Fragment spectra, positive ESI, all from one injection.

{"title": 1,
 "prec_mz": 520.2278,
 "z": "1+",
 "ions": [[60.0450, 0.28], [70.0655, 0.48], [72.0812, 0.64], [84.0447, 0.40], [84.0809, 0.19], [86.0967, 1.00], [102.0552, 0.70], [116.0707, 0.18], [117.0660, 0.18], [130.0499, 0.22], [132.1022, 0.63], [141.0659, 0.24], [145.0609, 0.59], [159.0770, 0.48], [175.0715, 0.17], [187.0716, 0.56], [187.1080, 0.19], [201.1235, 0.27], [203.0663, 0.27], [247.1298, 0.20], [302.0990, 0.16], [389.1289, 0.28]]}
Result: Likely formula C20H33N5O11 ([M+H]+, ion C20H34N5O11+). A better scan would help confirm this. RT 1.3 min.

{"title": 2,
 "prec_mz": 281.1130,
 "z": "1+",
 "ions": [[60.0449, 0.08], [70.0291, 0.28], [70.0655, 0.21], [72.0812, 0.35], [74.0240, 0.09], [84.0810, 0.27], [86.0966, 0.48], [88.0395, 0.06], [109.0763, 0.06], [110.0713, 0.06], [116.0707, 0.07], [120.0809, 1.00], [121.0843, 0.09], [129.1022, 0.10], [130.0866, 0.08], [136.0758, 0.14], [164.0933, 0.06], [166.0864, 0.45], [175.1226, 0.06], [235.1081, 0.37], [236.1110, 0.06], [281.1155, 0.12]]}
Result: Likely Asp-Phe, NC(CC(=O)O)C(=O)NC(Cc1ccccc1)C(=O)O or a close isomer (C13H16N2O5, [M+H]+). Likely class: Carboxylic acids and derivatives. RT 1.3 min.
Candidates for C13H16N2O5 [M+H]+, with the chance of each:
- Asp-Phe, NC(CC(=O)O)C(=O)NC(Cc1ccccc1)C(=O)O 0.47
- beta-aspartyl-phenylalanine, NC(CC(=O)NC(Cc1ccccc1)C(=O)O)C(=O)O 0.08
- other 0.45

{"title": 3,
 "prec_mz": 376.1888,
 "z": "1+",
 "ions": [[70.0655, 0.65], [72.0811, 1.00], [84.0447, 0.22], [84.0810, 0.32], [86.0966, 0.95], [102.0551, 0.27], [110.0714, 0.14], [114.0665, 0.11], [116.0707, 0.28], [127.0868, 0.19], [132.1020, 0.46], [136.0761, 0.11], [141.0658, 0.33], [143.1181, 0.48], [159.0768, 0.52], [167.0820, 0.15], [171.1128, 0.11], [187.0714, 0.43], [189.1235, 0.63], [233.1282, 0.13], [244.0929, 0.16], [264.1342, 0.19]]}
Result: Ion formula probably C19H26N3O5+. The call may need more than this one scan. RT 1.3 min.
Candidates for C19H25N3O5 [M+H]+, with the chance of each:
- CCC(C)C(NC(=O)CC1NC(=O)C(Cc2ccccc2)NC1=O)C(=O)O 0.15
- other 0.85

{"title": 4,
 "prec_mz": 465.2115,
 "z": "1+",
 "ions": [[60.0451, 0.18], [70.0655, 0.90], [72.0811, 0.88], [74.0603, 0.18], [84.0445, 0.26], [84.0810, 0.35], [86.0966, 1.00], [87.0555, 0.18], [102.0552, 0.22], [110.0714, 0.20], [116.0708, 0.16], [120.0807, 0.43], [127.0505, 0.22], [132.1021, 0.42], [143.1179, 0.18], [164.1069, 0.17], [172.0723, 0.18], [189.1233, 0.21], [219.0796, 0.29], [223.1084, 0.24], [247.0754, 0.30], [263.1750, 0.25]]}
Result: By mass alone: 86.0966 C5H12N+, 84.0810 C5H10N+, 84.0445 C4H6NO+, 72.0811 C4H10N+, 70.0655 C4H8N+. RT 1.3 min.

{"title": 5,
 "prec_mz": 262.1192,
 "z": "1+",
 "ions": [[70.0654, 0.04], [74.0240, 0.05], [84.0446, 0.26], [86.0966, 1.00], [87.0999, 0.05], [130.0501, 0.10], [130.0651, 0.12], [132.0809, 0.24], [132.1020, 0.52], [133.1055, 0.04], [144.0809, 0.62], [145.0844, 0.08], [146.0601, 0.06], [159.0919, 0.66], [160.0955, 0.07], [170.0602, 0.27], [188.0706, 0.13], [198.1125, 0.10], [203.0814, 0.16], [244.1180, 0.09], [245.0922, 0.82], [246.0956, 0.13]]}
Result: Likely Trp-gly, NC(Cc1c[nH]c2ccccc12)C(=O)NCC(=O)O or a close isomer (C13H15N3O3, [M+H]+). Likely class: Carboxylic acids and derivatives. RT 1.2 min.
Candidates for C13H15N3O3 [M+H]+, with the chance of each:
- Trp-gly, NC(Cc1c[nH]c2ccccc12)C(=O)NCC(=O)O 0.78
- other 0.22

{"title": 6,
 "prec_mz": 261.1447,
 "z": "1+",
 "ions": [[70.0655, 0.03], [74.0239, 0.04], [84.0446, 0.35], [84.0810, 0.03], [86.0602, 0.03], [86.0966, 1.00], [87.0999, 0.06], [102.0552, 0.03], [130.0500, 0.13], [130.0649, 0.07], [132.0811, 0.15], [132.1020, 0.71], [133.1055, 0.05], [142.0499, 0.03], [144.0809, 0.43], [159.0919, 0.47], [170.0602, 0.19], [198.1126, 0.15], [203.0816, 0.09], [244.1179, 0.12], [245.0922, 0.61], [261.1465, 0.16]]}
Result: Tentatively gamma-Glutamylleucine, CC(C)CC(NC(=O)CCC(N)C(=O)O)C(=O)O or a related isomer (C11H20N2O5, [M+H]+). RT 1.2 min.
Candidates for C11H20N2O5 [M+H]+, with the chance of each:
- gamma-Glutamylleucine, CC(C)CC(NC(=O)CCC(N)C(=O)O)C(=O)O 0.52
- gamma-Glu-Ile, CCC(C)C(NC(=O)CCC(N)C(=O)O)C(=O)O 0.05
- other 0.43

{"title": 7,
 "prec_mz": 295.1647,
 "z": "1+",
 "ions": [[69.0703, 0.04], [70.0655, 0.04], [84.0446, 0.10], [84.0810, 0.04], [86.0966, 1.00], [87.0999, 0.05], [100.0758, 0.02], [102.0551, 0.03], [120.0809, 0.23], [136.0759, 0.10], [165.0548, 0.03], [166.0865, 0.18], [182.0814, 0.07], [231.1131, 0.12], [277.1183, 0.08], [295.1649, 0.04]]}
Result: Tentatively H-Leu-Tyr-OH, CC(C)CC(N)C(=O)NC(Cc1ccc(O)cc1)C(=O)O or a related isomer (C15H22N2O4, [M+H]+). Likely class: Carboxylic acids and derivatives. RT 1.3 min.
Candidates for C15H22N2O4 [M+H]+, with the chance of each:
- H-Leu-Tyr-OH, CC(C)CC(N)C(=O)NC(Cc1ccc(O)cc1)C(=O)O 0.55
- Ile-Tyr, CCC(C)C(N)C(=O)NC(Cc1ccc(O)cc1)C(=O)O 0.11
- other 0.34

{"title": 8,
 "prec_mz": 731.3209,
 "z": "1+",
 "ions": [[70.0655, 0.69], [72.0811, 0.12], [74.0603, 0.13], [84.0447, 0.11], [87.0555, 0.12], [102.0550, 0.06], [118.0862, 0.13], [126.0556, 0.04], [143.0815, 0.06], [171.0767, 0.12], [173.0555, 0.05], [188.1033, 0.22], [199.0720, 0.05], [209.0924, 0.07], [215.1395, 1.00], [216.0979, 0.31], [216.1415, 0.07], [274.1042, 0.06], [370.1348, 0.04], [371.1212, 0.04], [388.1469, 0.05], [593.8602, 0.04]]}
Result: Likely formula C29H46N8O14 ([M+H]+, ion C29H47N8O14+). RT 1.3 min.

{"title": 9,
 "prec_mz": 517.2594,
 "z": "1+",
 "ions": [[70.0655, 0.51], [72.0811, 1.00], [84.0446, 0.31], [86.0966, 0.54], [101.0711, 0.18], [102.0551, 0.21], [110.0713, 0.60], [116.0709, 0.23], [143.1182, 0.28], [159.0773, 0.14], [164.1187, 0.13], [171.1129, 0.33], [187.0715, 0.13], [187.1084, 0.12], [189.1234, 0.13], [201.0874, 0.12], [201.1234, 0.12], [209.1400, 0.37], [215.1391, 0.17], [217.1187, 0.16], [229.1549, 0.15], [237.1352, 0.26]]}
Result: By mass alone: 116.0709 C5H10NO2+, 86.0966 C5H12N+, 84.0446 C4H6NO+, 72.0811 C4H10N+, 70.0655 C4H8N+. RT 1.3 min.

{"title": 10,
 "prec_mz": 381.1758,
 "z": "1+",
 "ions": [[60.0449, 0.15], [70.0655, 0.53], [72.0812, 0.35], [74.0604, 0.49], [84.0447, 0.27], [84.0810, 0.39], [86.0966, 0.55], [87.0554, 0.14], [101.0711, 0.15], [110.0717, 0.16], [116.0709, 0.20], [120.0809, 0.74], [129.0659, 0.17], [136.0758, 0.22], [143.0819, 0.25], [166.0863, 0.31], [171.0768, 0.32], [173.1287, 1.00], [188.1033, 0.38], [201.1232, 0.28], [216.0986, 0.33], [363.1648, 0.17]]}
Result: Tentatively Asn-Thr-Phe, CC(O)C(NC(=O)C(N)CC(N)=O)C(=O)NC(Cc1ccccc1)C(=O)O or a related isomer (C17H24N4O6, [M+H]+). A better scan would help confirm this. RT 1.3 min.
Candidates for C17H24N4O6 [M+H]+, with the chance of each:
- Asn-Thr-Phe, CC(O)C(NC(=O)C(N)CC(N)=O)C(=O)NC(Cc1ccccc1)C(=O)O 0.58
- other 0.42

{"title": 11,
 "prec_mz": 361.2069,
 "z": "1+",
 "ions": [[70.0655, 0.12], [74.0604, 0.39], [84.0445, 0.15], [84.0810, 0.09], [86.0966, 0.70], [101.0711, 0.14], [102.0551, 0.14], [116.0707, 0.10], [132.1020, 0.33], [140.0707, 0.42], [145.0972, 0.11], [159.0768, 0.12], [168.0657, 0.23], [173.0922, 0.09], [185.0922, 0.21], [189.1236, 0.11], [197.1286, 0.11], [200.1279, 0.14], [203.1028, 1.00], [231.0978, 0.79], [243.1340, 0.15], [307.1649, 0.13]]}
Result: Likely formula C15H28N4O6 ([M+H]+, ion C15H29N4O6+). A better scan would help confirm this. RT 1.2 min.
Candidates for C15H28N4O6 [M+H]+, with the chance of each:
- Thr-Gln-Leu, CC(C)CC(NC(=O)C(CCC(N)=O)NC(=O)C(N)C(C)O)C(=O)O 0.11
- Thr-Gln-Ile, CCC(C)C(NC(=O)C(CCC(N)=O)NC(=O)C(N)C(C)O)C(=O)O 0.06
- other 0.83

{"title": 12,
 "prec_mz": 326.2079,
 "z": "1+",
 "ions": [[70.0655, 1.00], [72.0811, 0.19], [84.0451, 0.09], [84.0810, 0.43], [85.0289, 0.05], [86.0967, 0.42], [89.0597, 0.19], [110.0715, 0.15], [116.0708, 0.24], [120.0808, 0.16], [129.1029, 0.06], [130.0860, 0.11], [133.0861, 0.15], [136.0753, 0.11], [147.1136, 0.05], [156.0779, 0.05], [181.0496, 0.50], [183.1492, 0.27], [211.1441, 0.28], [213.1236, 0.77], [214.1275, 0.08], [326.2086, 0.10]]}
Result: Tentatively Ile-Pro-Pro, CCC(C)C(N)C(=O)N1CCCC1C(=O)N1CCCC1C(=O)O or a related isomer (C16H27N3O4, [M+H]+). Likely class: Polypeptides. RT 1.3 min.
Candidates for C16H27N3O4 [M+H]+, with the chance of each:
- Ile-Pro-Pro, CCC(C)C(N)C(=O)N1CCCC1C(=O)N1CCCC1C(=O)O 0.53
- Leu-Pro-Pro, CC(C)CC(N)C(=O)N1CCCC1C(=O)N1CCCC1C(=O)O 0.13
- other 0.34

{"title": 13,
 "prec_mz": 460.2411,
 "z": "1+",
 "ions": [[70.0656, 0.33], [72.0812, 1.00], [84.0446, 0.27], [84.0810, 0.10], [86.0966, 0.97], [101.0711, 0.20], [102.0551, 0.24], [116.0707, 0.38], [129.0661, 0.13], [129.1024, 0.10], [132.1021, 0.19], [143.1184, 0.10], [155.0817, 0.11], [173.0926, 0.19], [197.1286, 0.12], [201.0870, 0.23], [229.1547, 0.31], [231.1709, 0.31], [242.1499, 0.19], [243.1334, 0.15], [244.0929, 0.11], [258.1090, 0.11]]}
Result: Likely formula C19H33N5O8 ([M+H]+, ion C19H34N5O8+). A better scan would help confirm this. RT 1.3 min.

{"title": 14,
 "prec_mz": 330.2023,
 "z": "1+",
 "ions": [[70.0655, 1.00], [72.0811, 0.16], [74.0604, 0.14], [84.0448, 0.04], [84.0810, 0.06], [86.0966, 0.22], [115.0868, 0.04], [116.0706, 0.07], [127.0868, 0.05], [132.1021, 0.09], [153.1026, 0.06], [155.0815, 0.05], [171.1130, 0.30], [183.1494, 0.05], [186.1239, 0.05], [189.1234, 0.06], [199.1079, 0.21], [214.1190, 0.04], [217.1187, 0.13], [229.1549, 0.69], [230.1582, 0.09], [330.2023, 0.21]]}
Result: Likely formula C15H27N3O5 ([M+H]+, ion C15H28N3O5+). RT 1.3 min.
Candidates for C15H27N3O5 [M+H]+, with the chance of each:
- Thr-Pro-Ile, CCC(C)C(NC(=O)C1CCCN1C(=O)C(N)C(C)O)C(=O)O 0.14
- Thr-Pro-Leu, CC(C)CC(NC(=O)C1CCCN1C(=O)C(N)C(C)O)C(=O)O 0.04
- other 0.82

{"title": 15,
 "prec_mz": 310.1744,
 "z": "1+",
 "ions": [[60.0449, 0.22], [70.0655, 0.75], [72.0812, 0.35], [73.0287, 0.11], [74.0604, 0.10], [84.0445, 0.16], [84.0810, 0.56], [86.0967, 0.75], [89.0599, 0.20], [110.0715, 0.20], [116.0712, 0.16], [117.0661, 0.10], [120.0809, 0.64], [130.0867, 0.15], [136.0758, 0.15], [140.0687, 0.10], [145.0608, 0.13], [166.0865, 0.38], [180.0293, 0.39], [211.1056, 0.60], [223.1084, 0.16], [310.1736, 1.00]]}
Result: Likely formula C13H25N3O4 ([M+Na]+, ion C13H25N3NaO4+). RT 1.3 min.

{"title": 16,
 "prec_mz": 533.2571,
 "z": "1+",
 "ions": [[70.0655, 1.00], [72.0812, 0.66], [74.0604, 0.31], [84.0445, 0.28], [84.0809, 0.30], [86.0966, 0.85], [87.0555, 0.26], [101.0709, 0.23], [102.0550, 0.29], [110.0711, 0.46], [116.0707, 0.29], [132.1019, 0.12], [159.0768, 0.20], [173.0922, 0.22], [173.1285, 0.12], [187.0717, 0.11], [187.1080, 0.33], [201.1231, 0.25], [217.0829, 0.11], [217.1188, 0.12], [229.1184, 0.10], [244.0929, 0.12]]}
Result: By mass alone: 110.0711 C5H8N3+, 86.0966 C5H12N+, 74.0604 C3H8NO+, 72.0812 C4H10N+, 70.0655 C4H8N+. RT 1.3 min.

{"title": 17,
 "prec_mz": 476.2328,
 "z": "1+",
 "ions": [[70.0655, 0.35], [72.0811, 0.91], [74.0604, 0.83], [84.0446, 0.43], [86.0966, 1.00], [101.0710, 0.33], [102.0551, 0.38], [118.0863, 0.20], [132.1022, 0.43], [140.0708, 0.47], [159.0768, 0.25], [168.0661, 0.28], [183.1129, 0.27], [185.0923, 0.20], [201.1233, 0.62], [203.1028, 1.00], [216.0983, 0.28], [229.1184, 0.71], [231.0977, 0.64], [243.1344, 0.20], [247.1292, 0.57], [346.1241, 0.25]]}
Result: Ion formula probably C19H34N5O9+. RT 1.3 min.

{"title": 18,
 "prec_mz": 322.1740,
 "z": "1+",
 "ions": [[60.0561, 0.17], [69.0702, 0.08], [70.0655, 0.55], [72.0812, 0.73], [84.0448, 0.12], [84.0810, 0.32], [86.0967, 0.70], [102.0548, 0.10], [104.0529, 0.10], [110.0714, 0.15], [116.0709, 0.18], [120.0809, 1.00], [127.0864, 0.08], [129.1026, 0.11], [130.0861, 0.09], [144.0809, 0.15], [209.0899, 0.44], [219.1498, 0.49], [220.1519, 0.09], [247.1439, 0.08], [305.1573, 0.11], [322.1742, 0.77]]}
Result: Likely formula C14H25N3O4 ([M+Na]+, ion C14H25N3NaO4+). Another ion of the same compound would help confirm this. RT 1.2 min.

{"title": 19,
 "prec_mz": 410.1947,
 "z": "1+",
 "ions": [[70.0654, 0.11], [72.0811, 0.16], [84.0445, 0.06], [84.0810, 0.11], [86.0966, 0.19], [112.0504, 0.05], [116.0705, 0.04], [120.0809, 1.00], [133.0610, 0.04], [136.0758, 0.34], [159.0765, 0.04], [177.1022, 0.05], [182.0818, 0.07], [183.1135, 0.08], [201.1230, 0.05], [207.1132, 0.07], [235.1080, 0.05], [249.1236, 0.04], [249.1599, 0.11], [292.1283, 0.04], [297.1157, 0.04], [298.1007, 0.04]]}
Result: Ion formula probably C19H28N3O7+. A better scan would help confirm this. RT 1.3 min.
Candidates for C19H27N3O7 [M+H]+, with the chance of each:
- Val-Glu-Tyr, CC(C)C(N)C(=O)NC(CCC(=O)O)C(=O)NC(Cc1ccc(O)cc1)C(=O)O 0.10
- Glu-Val-Tyr, CC(C)C(NC(=O)C(N)CCC(=O)O)C(=O)NC(Cc1ccc(O)cc1)C(=O)O 0.05
- other 0.85

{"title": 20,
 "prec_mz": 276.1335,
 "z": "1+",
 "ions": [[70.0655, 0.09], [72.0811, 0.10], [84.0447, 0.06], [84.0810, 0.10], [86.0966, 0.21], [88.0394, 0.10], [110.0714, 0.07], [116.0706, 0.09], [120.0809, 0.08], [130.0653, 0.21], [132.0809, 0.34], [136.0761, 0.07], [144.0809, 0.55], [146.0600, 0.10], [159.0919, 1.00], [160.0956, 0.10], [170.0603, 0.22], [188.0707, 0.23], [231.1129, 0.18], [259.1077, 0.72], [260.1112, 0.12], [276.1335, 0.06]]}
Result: Likely tryptophylalanine, CC(NC(=O)C(N)Cc1c[nH]c2ccccc12)C(=O)O or a close isomer (C14H17N3O3, [M+H]+). Likely class: Carboxylic acids and derivatives. RT 1.3 min.
Candidates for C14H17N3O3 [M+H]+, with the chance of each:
- tryptophylalanine, CC(NC(=O)C(N)Cc1c[nH]c2ccccc12)C(=O)O 0.73
- other 0.27

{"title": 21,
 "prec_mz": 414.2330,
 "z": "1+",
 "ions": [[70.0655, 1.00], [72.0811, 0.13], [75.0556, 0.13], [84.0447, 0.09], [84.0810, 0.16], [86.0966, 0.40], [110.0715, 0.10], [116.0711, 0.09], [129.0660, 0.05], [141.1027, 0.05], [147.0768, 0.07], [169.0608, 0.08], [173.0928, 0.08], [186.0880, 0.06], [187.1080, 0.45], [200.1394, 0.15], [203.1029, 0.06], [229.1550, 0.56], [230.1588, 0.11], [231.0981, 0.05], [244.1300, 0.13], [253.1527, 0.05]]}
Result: Ion formula probably C18H32N5O6+. RT 1.3 min.

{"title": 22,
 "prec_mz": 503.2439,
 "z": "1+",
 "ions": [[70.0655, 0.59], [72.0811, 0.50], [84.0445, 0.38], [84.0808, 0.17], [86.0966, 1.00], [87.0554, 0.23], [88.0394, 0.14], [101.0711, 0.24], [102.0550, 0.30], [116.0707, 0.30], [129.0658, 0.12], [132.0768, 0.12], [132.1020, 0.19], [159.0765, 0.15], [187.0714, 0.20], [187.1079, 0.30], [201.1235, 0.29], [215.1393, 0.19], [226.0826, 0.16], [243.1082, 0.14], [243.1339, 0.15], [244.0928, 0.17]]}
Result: Tentative formulas, best first: C19H39N2O13+ (100% of fragment height). By mass alone: 116.0707 C5H10NO2+, 86.0966 C5H12N+, 84.0445 C4H6NO+, 72.0811 C4H10N+, 70.0655 C4H8N+. RT 1.2 min.

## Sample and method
Sample origin: Mus musculus
Acquired on: Q Exactive
Material: feces
Method: C18 UHPLC, Q Exactive, positive mode
Strain: C57BL/6N
Data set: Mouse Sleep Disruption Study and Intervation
Tags: Sleep Disruption
